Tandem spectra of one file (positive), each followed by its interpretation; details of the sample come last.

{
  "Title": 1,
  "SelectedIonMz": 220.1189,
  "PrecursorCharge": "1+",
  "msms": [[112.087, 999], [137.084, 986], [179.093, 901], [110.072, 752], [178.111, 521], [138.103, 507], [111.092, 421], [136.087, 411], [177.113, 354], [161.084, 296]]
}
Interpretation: Tentative composition C10H14N5O+. Retention 413 s.
Peaks:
- 179.093 = C8H11N4O+ (C2H3N lost)
- 138.103 = C7H12N3+ (C3H2N2O lost)
- 136.087 = C7H10N3+ (C3H4N2O lost)
- 112.087 = C5H10N3+
- 111.092 = C6H11N2+
- 110.072 = C5H8N3+

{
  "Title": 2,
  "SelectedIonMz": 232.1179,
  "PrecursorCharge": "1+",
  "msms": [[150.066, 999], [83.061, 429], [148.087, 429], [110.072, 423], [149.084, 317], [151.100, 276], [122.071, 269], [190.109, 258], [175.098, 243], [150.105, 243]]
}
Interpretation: Losses from the precursor: C2H2O to 190.109. Low-mass fragments fit 122.071 C6H8N3+, 110.072 C5H8N3+, 83.061 C4H7N2+. Formula: undetermined. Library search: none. Retention 415 s.

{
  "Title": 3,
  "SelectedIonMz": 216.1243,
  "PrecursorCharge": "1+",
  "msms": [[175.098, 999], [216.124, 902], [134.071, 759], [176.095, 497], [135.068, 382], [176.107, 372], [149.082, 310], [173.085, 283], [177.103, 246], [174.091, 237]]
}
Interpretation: Composition C11H14N5+; not identified further. A better scan would help confirm this. Retention 415 s.
Peaks:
- 216.124 = C11H14N5+ precursor
- 176.107 = C9H12N4+•
- 174.091 = C9H10N4+•
- 149.082 = C7H9N4+ (C4H5N lost)
- 135.068 = C6H7N4+ (C5H7N lost)
- 134.071 = C7H8N3+ (C4H6N2 lost)

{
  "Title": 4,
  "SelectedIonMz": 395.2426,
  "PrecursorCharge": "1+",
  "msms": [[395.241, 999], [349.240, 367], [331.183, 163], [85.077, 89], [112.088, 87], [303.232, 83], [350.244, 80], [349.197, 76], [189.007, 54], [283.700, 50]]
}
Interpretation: Losses from the precursor: CH2O2 to 349.240. Low-mass fragments fit 85.077 C4H9N2+. Formula candidates: C23H31N4O2+ (score 0.10, explains 53%). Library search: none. Retention 416 s.

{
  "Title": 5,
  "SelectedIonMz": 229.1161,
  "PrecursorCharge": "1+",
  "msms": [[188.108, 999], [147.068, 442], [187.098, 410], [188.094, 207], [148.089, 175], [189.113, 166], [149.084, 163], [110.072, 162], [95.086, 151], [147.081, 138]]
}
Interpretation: Low-mass fragments fit 110.072 C5H8N3+. Formula: undetermined. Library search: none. Retention 420 s.

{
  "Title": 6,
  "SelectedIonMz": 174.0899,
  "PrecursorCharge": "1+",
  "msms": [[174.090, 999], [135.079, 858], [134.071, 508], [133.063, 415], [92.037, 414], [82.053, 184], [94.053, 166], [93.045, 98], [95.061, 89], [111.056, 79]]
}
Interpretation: Low-mass fragments fit 134.071 C7H8N3+, 95.061 C5H7N2+. Formula: undetermined. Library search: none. Retention 421 s.

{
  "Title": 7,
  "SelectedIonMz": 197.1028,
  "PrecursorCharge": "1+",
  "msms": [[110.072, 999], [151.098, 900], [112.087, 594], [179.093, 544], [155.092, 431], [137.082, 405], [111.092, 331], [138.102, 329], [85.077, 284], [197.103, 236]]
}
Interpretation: C8H13N4O2+; most likely C8H12N4O2 as [M+H]+. No structure assigned. Retention 423 s.
Structure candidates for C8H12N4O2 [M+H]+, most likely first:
- 2-acetamido-3-(1H-imidazol-5-yl)propanamide, CC(=O)NC(Cc1cnc[nH]1)C(N)=O (9%)
- N-acetyl-2-amino-3-(1H-imidazol-5-yl)propanamide, CC(=O)NC(=O)C(N)Cc1cnc[nH]1 (6%)
- CC(=N)NC(Cc1cnc[nH]1)C(=O)O (in silico) (3%)
- not listed (82%)
Peaks:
- 197.103 = C8H13N4O2+ precursor
- 179.093 = C8H11N4O+ (H2O lost)
- 151.098 = C7H11N4+ (CH2O2 lost)
- 138.102 = C7H12N3+ (CHNO2 lost)
- 137.082 = C6H9N4+ (C2H4O2 lost)
- 112.087 = C5H10N3+ (C3H3NO2 lost)
- 111.092 = C6H11N2+ (C2H2N2O2 lost)
- 110.072 = C5H8N3+ (C3H5NO2 lost)
- 85.077 = C4H9N2+

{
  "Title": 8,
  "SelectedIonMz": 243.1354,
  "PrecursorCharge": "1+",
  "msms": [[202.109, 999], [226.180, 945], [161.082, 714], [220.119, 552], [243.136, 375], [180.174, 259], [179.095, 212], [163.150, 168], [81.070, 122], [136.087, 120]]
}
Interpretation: Composition C12H15N6+; not identified further. This ion alone may not settle the call. Retention 426 s.

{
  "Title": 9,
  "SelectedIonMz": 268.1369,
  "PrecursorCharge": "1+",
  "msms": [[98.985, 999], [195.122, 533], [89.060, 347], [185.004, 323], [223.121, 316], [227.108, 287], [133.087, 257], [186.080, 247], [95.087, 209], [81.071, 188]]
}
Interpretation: Low-mass fragments fit 89.060 C4H9O2+. Formula: undetermined. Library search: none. Retention 427 s.

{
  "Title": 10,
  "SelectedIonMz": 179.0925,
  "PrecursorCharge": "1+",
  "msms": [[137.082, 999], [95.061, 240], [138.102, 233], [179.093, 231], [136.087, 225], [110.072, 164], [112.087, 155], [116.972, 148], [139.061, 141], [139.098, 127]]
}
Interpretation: Tentative composition C8H11N4O+. A better scan would help confirm this. Retention 427 s.
Peaks:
- 179.093 = C8H11N4O+ precursor
- 139.061 = C5H7N4O+ (C3H4 lost)
- 137.082 = C6H9N4+ (C2H2O lost)
- 136.087 = C7H10N3+ (HNCO lost)
- 112.087 = C5H10N3+ (C3HNO lost)
- 110.072 = C5H8N3+ (C3H3NO lost)
- 95.061 = C5H7N2+ (C3H4N2O lost)

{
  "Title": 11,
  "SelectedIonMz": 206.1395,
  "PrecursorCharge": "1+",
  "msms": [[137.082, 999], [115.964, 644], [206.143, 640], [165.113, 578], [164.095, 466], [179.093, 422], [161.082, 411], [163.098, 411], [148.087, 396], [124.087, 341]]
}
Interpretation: Losses from the precursor: C2H7N to 161.082. Low-mass fragments fit 124.087 C6H10N3+. Formula: undetermined. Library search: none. Retention 427 s.

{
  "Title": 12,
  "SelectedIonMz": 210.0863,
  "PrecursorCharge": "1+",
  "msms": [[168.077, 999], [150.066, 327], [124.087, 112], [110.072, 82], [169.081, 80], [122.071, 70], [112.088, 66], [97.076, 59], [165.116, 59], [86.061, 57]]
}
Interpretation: Tentative composition C9H12N3O3+. The call may need more than this one scan. Retention 429 s.

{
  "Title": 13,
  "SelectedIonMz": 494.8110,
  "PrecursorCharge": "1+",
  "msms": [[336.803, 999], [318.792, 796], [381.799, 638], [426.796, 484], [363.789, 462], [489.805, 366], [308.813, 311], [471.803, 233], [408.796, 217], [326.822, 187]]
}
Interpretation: Reads as inorganic or metal-containing ion. Retention 430 s.

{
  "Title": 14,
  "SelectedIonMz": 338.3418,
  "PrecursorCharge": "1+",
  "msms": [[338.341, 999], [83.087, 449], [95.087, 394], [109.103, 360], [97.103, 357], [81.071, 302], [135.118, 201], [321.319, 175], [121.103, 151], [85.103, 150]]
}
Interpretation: Low-mass fragments fit 135.118 C10H15+, 81.071 C6H9+. Formula: undetermined. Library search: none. Retention 433 s.

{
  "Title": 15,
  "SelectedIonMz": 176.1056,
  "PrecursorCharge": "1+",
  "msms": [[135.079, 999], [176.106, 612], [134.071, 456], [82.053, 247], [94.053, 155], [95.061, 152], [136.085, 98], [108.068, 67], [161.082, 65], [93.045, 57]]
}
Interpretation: Low-mass fragments fit 134.071 C7H8N3+. Formula: undetermined. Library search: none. Retention 433 s.

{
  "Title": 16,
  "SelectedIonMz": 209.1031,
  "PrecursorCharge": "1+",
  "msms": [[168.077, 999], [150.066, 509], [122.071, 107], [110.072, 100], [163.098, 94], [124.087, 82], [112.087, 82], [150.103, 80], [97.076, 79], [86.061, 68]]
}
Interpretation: Tentative composition C9H13N4O2+. Retention 435 s.

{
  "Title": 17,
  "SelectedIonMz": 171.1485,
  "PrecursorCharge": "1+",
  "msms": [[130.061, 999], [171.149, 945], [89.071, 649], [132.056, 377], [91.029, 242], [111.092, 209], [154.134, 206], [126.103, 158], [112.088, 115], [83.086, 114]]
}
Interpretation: Tentative composition C9H19N2O+. A better scan would help confirm this. Retention 436 s.

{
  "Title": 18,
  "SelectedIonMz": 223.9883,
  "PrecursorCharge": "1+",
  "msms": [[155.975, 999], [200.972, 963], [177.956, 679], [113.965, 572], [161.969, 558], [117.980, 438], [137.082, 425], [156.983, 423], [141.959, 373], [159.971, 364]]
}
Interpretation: Reads as inorganic or metal-containing ion. Retention 436 s.

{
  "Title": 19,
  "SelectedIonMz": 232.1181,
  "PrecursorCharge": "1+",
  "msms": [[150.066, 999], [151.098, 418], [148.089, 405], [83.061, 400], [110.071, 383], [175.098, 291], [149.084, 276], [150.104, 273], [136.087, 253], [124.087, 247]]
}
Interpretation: Tentative composition C11H14N5O+. This ion alone may not settle the call. Retention 437 s.
Peaks:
- 151.098 = C7H11N4+ (C4H3NO lost)
- 150.066 = C7H8N3O+ (C4H6N2 lost)
- 149.084 = C9H11NO+•
- 136.087 = C7H10N3+ (C4H4N2O lost)
- 124.087 = C6H10N3+
- 110.071 = C5H8N3+
- 83.061 = C4H7N2+

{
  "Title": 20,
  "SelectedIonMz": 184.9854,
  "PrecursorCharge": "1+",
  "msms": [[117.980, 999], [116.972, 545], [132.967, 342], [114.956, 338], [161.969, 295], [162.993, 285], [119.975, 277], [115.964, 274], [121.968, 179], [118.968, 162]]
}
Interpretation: Reads as inorganic or metal-containing ion. Retention 438 s.

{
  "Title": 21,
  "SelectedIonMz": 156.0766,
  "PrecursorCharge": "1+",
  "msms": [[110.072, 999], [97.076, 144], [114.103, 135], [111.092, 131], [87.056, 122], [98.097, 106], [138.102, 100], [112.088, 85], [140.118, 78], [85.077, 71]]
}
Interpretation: [M+H]+ of C6H9N3O2; best candidate, uncertain: histidine, NC(Cc1c[nH]cn1)C(=O)O. Retention 439 s.
Structure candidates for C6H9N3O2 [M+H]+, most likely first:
- histidine, NC(Cc1c[nH]cn1)C(=O)O (54%)
- not listed (46%)
Peaks:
- 112.088 = C5H10N3+ (CO2 lost)
- 110.072 = C5H8N3+ (CH2O2 lost)
- 97.076 = C5H9N2+ (CHNO2 lost)
- 87.056 = C3H7N2O+ (C3H3NO lost)
- 85.077 = C4H9N2+ (C2HNO2 lost)

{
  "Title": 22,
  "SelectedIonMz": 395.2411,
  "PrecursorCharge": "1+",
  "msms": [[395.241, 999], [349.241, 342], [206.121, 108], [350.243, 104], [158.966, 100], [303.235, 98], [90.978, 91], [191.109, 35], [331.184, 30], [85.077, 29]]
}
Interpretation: Tentative composition C20H36NaO6+. A better scan would help confirm this. Retention 440 s.

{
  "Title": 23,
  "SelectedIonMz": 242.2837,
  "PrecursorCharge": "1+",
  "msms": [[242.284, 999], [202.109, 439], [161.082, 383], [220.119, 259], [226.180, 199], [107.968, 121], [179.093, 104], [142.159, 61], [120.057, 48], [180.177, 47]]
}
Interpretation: Low-mass fragments fit 142.159 C9H20N+. Formula: undetermined. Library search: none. Retention 443 s.

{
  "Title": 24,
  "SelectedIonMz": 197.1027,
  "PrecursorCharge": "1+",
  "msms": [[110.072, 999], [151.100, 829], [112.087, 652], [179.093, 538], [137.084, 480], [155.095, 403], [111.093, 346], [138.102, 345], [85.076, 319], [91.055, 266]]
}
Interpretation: C8H13N4O2+; most likely C8H12N4O2 as [M+H]+. No structure assigned. Retention 444 s.
Structure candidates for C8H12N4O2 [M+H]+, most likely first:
- 2-acetamido-3-(1H-imidazol-5-yl)propanamide, CC(=O)NC(Cc1cnc[nH]1)C(N)=O (9%)
- N-acetyl-2-amino-3-(1H-imidazol-5-yl)propanamide, CC(=O)NC(=O)C(N)Cc1cnc[nH]1 (6%)
- CC(=N)NC(Cc1cnc[nH]1)C(=O)O (in silico) (3%)
- not listed (82%)
Peaks:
- 179.093 = C8H11N4O+ (H2O lost)
- 138.102 = C7H12N3+ (CHNO2 lost)
- 112.087 = C5H10N3+ (C3H3NO2 lost)
- 111.093 = C6H11N2+ (C2H2N2O2 lost)
- 110.072 = C5H8N3+ (C3H5NO2 lost)
- 85.076 = C4H9N2+

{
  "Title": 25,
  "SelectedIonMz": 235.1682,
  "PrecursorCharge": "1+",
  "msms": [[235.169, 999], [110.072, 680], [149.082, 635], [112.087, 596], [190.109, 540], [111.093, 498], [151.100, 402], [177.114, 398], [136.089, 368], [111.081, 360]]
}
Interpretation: Low-mass fragments fit 112.087 C5H10N3+, 110.072 C5H8N3+. Formula: undetermined. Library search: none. Retention 445 s.

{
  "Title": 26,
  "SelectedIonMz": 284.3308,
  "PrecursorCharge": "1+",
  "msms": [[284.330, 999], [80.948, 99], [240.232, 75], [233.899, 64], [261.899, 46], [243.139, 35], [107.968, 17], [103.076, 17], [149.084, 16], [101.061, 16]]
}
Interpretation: Formula: undetermined. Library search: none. Retention 445 s.

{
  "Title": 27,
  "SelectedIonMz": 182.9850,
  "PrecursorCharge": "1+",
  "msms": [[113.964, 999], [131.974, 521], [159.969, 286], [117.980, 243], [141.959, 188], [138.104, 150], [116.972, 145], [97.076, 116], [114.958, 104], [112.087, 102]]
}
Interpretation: Reads as inorganic or metal-containing ion. Retention 445 s.

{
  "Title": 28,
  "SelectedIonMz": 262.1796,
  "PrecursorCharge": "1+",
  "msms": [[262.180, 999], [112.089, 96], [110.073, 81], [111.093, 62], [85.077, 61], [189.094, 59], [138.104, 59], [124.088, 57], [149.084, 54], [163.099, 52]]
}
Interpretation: Formula: undetermined. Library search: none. Retention 447 s.

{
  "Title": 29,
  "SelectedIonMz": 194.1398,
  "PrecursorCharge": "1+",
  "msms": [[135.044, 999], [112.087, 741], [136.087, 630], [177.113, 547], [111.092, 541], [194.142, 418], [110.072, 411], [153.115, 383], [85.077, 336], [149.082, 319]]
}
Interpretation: Tentative composition C9H16N5+. A better scan would help confirm this. Retention 448 s.
Peaks:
- 194.142 = C9H16N5+ precursor
- 153.115 = C7H13N4+ (C2H3N lost)
- 149.082 = C7H9N4+ (C2H7N lost)
- 136.087 = C7H10N3+ (C2H6N2 lost)
- 112.087 = C5H10N3+ (C4H6N2 lost)
- 111.092 = C6H11N2+ (C3H5N3 lost)
- 110.072 = C5H8N3+ (C4H8N2 lost)
- 85.077 = C4H9N2+

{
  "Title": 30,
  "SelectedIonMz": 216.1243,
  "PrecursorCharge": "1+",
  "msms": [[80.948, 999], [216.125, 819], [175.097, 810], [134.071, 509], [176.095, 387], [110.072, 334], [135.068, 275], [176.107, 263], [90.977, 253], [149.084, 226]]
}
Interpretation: Composition C11H14N5+; not identified further. A better scan would help confirm this. Retention 451 s.

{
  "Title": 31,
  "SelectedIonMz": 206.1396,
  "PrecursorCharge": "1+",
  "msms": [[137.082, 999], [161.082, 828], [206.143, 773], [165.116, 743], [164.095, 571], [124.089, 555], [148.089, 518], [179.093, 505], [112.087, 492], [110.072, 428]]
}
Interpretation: Losses from the precursor: C2H7N to 161.082. Low-mass fragments fit 112.087 C5H10N3+, 110.072 C5H8N3+. Formula: undetermined. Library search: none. Retention 452 s.

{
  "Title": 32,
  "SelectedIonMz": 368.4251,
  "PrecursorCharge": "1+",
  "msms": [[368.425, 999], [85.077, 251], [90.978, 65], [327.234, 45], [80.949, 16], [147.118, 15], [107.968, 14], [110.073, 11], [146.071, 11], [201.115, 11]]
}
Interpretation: Low-mass fragments fit 147.118 C11H15+, 85.077 C4H9N2+. Formula: undetermined. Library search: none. Retention 452 s.

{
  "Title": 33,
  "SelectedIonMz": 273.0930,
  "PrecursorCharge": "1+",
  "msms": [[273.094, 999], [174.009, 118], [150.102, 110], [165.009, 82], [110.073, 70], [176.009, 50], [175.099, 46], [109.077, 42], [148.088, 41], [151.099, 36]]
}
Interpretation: Low-mass fragments fit 109.077 C6H9N2+. Formula: undetermined. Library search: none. Retention 454 s.

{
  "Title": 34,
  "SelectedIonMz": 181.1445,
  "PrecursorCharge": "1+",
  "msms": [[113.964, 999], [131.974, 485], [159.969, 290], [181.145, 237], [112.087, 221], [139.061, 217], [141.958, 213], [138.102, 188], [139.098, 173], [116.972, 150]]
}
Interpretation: Tentative composition C9H17N4+. The call may need more than this one scan. Much of the strong signal is not assigned to this ion. Retention 454 s.

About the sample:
Listed for the study as a whole: Homo sapiens, environmental samples
Mass spectrometer: Orbitrap (Q-Exactive)
Preparation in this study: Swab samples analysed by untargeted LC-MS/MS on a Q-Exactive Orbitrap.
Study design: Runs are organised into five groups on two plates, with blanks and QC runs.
Material: swab
